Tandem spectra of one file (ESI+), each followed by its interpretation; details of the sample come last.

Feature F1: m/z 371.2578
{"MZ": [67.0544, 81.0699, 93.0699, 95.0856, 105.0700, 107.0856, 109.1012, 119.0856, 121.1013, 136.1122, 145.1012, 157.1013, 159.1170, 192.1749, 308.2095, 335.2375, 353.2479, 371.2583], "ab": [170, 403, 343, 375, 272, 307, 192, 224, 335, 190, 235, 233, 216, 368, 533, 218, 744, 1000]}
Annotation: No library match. No confident formula. Neutral losses: H2O to 353.2479, 2 H2O to 335.2375. Fragments with one fitting formula: 159.1170 C12H15+, 157.1013 C12H13+, 145.1012 C11H13+, 136.1122 C9H14N+, 121.1013 C9H13+, 119.0856 C9H11+, 109.1012 C8H13+, 107.0856 C8H11+, 105.0700 C8H9+, 95.0856 C7H11+, 93.0699 C7H9+, 81.0699 C6H9+, 67.0544 C5H7+. Elutes at 2.5 min.

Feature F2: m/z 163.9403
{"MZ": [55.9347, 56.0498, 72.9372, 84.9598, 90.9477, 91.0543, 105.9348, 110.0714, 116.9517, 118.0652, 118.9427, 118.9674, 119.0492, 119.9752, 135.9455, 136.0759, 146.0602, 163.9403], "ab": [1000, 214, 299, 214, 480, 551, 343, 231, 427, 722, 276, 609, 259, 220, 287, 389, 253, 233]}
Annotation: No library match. No confident formula. Neutral losses: CO to 135.9455. Elutes at 1.6 min.

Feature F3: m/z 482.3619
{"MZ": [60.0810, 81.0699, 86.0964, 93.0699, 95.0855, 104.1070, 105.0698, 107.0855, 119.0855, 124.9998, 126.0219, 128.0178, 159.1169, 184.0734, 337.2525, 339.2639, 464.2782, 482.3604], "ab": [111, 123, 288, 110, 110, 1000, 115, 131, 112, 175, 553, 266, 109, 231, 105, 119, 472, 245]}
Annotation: Tentatively the lipid LPC O-16:0 (C24H52NO6P, [M+H]+). This scan alone may not settle the call. Confidence 0.61. Elutes at 3.0 min.
Peak formulas, by exact mass: 482.3604 C24H53NO6P+ precursor | 184.0734 C5H15NO4P+ | 159.1169 C12H15+ | 124.9998 C2H6O4P+ | 119.0855 C9H11+ | 107.0855 C8H11+ | 105.0698 C8H9+ | 104.1070 C5H14NO+ | 95.0855 C7H11+ | 93.0699 C7H9+ | 86.0964 C5H12N+ | 81.0699 C6H9+ | 60.0810 C3H10N+

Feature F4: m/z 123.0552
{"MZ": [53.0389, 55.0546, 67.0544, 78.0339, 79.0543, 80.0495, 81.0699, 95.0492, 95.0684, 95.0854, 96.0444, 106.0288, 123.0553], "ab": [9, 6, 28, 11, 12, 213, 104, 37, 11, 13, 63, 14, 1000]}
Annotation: [M+H]+ of C6H6N2O; a weak lead is Nicotinamide, NC(=O)c1cccnc1 or something close to it. Class: Pyridines and derivatives. Confidence 0.65. Elutes at 2.7 min.
Peak formulas, by exact mass: 123.0553 C6H7N2O+ precursor | 106.0288 C6H4NO+ (NH3 lost) | 96.0444 C5H6NO+ (HCN lost) | 80.0495 C5H6N+ (HNCO lost) | 78.0339 C5H4N+ (CH3NO lost) | 67.0544 C5H7+ (CN2O lost) | 53.0389 C4H5+ (C2H2N2O lost)
Candidates for C6H6N2O [M+H]+, with the chance of each: Nicotinamide, NC(=O)c1cccnc1 40% | not listed 60%

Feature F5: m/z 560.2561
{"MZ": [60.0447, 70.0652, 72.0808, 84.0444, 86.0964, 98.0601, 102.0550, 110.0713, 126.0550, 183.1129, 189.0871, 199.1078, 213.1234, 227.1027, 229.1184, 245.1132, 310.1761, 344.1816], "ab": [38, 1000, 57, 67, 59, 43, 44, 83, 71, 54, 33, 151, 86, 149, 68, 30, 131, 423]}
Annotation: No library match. Candidate ion formulas, none certain: C23H38N5O11+ (100% of fragment height). Fragments with one fitting formula: 126.0550 C6H8NO2+, 110.0713 C5H8N3+, 86.0964 C5H12N+, 84.0444 C4H6NO+, 72.0808 C4H10N+, 70.0652 C4H8N+. Elutes at 2.2 min.

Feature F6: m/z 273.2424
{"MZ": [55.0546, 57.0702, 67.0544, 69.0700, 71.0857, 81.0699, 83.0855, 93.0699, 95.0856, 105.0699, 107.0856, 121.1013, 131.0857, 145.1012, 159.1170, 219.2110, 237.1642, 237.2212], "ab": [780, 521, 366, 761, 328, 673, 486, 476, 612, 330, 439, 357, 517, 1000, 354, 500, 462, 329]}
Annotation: Likely formula C16H32O3 ([M+H]+, ion C16H33O3+). Class: Fatty Acyls. Confidence 0.95. Elutes at 2.9 min.
Peak formulas, by exact mass: 237.2212 C16H29O+ (2 H2O lost) | 219.2110 C16H27+ (3 H2O lost) | 121.1013 C9H13+ | 107.0856 C8H11+ | 105.0699 C8H9+ | 95.0856 C7H11+ | 93.0699 C7H9+ | 83.0855 C6H11+ | 81.0699 C6H9+ | 71.0857 C5H11+ | 69.0700 C5H9+ | 67.0544 C5H7+ | 57.0702 C4H9+ | 55.0546 C4H7+

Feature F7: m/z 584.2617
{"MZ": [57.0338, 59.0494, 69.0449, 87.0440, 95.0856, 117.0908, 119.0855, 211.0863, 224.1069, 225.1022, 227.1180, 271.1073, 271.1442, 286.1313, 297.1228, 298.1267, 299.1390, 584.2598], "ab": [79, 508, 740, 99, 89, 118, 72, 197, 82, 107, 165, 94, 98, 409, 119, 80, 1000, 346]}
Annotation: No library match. No confident formula. Fragments with one fitting formula: 119.0855 C9H11+, 117.0908 C6H13O2+, 95.0856 C7H11+, 87.0440 C4H7O2+, 69.0449 C3H5N2+, 59.0494 C3H7O+, 57.0338 C3H5O+. Elutes at 3.6 min.

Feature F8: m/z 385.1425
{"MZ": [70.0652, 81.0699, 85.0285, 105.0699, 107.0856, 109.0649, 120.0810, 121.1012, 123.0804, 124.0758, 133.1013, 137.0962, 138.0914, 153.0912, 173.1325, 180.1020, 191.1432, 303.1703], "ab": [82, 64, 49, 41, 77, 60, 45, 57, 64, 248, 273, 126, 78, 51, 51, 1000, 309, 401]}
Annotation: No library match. Candidate ion formulas, none certain: C17H25N2O6S+ (100% of fragment height). If right, neutral C17H24N2O6S, [M+H]+. If C17H25N2O6S+: fragments: 303.1703 C17H23N2O3+, 191.1432 C13H19O+, 180.1020 C10H14NO2+, 173.1325 C13H17+, 153.0912 C9H13O2+, 138.0914 C8H12NO+, 137.0962 C9H13O+, 133.1013 C10H13+, 124.0758 C7H10NO+, 123.0804 C8H11O+, 121.1012 C9H13+, 120.0810 C8H10N+, 109.0649 C7H9O+, 107.0856 C8H11+, 105.0699 C8H9+, 85.0285 C4H5O2+, 81.0699 C6H9+, 70.0652 C4H8N+. Elutes at 2.4 min.

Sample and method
Species: Mus musculus
Acquired on: Q Exactive
Run details: material: small intestine contents; time: 89 days post infection; treatment: Trypanosoma cruzi infection; method: C8 reverse phase, positive mode, Q Exactive ddMS2
Data set: Mice GIMap Small-Intestine Positive
